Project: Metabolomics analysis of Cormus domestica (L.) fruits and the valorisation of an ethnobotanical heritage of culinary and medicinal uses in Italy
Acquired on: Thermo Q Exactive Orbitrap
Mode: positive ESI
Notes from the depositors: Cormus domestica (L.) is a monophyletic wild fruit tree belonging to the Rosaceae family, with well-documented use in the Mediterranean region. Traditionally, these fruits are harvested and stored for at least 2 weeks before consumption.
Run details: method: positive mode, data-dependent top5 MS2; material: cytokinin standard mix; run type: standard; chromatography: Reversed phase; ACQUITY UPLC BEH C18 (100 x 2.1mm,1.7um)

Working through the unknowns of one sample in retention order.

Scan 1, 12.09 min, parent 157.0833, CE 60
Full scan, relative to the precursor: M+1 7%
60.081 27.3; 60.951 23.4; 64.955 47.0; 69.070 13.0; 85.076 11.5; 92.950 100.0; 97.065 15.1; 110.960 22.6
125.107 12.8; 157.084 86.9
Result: Ion formula probably C6H14NaO3+. This spectrum alone may not be enough to confirm it. Much of the strong signal is not assigned to this ion.

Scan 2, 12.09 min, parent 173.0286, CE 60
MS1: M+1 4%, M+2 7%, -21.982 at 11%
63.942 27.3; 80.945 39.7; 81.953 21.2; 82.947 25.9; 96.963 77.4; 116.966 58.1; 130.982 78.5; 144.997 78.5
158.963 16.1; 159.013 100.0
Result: Reads as inorganic or metal-containing ion.

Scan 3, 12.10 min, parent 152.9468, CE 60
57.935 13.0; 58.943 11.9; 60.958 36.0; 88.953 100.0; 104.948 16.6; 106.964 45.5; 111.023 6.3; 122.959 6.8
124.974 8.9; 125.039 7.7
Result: Reads as inorganic or metal-containing ion. The spectrum may be mixed.
